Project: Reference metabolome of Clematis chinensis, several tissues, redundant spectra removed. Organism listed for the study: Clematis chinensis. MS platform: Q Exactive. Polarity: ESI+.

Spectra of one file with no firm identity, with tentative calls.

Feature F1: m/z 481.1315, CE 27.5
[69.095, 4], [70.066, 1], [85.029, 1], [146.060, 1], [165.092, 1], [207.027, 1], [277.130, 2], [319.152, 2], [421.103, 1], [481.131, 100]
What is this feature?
By mass alone: 85.029 C4H5O2+, 70.066 C4H8N+. Possible markers: 70.066 (proline immonium). Formula: undetermined. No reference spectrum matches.

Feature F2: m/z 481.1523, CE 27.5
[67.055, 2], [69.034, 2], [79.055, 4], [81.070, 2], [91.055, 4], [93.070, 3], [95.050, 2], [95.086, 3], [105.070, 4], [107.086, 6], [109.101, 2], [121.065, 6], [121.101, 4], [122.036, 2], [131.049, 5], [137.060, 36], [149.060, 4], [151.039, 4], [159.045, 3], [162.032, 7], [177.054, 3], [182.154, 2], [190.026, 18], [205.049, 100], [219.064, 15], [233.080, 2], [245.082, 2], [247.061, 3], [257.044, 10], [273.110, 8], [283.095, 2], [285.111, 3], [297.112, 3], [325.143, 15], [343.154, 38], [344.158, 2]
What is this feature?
By mass alone: 107.086 C8H11+. Ranked ion formulas (unconfirmed): C23H29O9S+, score 0.22. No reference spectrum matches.

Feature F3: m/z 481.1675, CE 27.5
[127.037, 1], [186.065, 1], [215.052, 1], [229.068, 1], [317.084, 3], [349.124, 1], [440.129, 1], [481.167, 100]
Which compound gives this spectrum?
Losses from the precursor: C5H8O4 to 349.124. Assigned ions: 317.084 C11H18NaO9+, 127.037 C4H8NaO3+. Tentatively Gein, C=CCc1ccc(OC2OC(COC3OCC(O)C(O)C3O)C(O)C(O)C2O)c(OC)c1 or a related isomer (C21H30O11, [M+Na]+). (p = 0.52).
Chance of each structure for C21H30O11 [M+Na]+: 0.15 Gein, C=CCc1ccc(OC2OC(COC3OCC(O)C(O)C3O)C(O)C(O)C2O)c(OC)c1; 0.09 Eugenol O-[a-Arabinofuranosyl-(1->6)-b-glucopyranoside], C=CCc1ccc(OC2OC(COC3OC(CO)C(O)C3O)C(O)C(O)C2O)c(OC)c1; 0.09 2-Methoxy-4-allylphenyl 6-O-apio-furanosyl-glucopyranoside, C=CCc1ccc(OC2OC(COC3OCC(O)(CO)C3O)C(O)C(O)C2O)c(OC)c1; 0.67 something else

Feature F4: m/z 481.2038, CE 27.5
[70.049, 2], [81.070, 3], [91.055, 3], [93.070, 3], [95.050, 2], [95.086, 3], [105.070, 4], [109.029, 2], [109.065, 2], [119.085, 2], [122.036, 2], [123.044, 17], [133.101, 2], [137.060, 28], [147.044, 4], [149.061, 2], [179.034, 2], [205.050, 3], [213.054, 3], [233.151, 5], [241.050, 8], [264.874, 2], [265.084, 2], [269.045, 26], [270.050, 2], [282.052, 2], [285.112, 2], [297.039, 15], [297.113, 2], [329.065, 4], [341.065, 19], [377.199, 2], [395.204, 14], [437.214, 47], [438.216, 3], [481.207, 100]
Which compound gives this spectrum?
Losses from the precursor: CO2 to 437.214, C3H2O3 to 395.204. By mass alone: 123.044 C7H7O2+, 105.070 C8H9+, 81.070 C6H9+. Formula: undetermined. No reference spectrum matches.

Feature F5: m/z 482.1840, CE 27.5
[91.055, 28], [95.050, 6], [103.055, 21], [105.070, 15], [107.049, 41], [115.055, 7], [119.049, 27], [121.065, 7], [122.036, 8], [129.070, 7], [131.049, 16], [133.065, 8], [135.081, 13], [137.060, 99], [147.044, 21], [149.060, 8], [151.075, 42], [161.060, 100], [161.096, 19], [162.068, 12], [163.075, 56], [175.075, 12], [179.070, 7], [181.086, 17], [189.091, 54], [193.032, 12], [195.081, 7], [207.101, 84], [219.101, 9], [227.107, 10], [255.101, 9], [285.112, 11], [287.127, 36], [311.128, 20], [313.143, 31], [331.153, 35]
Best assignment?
Main product ions: 161.060 C10H9O2+, 137.060 C8H9O2+. Tentative composition C23H32NO8S+. (p = 0.83)

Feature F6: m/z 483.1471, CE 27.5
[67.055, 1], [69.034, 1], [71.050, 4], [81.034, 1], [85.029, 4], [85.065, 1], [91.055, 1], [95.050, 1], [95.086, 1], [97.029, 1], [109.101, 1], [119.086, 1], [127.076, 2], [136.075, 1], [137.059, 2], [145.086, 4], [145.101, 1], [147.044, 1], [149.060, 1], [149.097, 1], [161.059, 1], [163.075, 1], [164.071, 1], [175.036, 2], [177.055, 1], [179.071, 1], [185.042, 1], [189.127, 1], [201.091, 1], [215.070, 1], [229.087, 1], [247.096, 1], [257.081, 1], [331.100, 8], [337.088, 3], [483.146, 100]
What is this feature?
Losses from the precursor: C6H10O4 to 337.088. By mass alone: 127.076 C7H11O2+, 85.029 C4H5O2+, 71.050 C4H7O+. Ranked ion formulas (unconfirmed): C20H28NaO12+, score 0.37. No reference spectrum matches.

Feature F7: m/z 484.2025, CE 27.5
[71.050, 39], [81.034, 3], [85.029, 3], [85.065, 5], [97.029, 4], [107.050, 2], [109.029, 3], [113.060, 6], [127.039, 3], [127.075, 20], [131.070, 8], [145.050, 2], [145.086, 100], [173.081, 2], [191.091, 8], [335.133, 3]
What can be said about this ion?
C19H34NO13+; most likely C19H30O13 as [M+NH4]+. No structure assigned. (p = 0.75)

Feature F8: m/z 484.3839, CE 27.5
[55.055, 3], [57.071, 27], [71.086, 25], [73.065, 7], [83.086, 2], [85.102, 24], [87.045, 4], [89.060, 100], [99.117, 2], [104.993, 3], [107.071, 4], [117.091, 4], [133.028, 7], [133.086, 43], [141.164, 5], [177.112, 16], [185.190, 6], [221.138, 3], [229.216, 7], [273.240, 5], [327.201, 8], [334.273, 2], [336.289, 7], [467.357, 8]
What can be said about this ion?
Tentatively CCCCCCCCCCOCCOCCOCCOCCOCCOCCOCCO or a related isomer (C24H50O8, [M+NH4]+). (p = 0.67).
Chance of each structure for C24H50O8 [M+NH4]+: 0.67 CCCCCCCCCCOCCOCCOCCOCCOCCOCCOCCO; 0.33 something else

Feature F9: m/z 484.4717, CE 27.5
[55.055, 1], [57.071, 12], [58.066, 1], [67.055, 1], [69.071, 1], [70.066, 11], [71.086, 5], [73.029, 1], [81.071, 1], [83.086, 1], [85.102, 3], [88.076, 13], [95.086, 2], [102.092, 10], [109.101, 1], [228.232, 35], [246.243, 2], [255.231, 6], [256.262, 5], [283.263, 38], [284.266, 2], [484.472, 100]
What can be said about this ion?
Main product ions: 283.263 C18H35O2+, 228.232 C14H30NO+, 88.076 C4H10NO+, 57.071 C4H9+. Tentative composition C30H62NO3+. (p = 0.75)

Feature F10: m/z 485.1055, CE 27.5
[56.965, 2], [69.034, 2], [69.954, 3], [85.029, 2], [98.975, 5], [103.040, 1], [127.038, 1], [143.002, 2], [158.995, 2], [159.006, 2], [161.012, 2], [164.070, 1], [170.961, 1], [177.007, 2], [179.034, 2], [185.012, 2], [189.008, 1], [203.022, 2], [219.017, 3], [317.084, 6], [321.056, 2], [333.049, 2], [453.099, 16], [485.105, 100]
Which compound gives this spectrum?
By mass alone: 103.040 C4H7O3+, 85.029 C4H5O2+, 69.034 C4H5O+. Formula: undetermined. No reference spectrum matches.

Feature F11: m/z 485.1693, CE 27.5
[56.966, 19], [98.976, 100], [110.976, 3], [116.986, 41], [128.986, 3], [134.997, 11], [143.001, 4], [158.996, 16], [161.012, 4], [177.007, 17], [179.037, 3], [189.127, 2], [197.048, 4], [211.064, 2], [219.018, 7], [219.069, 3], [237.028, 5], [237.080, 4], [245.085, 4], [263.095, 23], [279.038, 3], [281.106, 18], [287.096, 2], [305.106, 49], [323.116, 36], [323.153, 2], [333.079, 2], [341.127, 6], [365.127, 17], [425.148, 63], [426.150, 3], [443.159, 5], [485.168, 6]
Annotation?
Losses from the precursor: C2H4O2 to 425.148, C6H10O5 to 323.116, C6H12O6 to 305.106. Formula: undetermined. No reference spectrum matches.

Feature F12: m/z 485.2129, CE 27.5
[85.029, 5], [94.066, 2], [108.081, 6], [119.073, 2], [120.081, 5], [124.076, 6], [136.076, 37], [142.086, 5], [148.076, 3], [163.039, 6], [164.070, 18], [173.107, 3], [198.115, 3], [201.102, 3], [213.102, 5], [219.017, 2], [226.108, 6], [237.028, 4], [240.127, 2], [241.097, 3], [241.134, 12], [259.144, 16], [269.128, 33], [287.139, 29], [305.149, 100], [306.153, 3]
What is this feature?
Losses from the precursor: C6H12O6 to 305.149. C22H33N2O10+; most likely C22H32N2O10 as [M+H]+. No structure assigned. (p = 0.77)

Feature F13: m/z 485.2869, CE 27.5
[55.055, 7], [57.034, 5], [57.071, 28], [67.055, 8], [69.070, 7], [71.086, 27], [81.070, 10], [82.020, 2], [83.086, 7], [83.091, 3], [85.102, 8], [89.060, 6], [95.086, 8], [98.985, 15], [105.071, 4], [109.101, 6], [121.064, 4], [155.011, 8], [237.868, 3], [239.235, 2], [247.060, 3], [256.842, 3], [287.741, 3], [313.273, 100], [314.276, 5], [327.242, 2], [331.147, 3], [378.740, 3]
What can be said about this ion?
A weak lead: LPG 16:0, C22H45O9P, [M+H]+. (p = 0.66)

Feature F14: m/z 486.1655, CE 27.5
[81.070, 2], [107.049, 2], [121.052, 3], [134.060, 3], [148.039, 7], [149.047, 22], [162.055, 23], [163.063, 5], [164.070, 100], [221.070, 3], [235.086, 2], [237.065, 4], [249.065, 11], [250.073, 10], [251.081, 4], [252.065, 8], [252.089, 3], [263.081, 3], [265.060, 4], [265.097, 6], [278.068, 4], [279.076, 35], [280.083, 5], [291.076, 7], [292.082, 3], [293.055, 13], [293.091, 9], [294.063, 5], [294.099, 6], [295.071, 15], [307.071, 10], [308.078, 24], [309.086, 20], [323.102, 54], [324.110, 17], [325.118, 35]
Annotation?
Ranked ion formulas (unconfirmed): C27H24N3O6+, score 0.26. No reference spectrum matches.

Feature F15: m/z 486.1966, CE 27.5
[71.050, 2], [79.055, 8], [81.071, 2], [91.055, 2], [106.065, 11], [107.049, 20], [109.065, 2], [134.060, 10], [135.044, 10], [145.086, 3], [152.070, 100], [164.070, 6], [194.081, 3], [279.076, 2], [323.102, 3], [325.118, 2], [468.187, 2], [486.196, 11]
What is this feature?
Tentative composition C22H32NO11+. (p = 0.70)
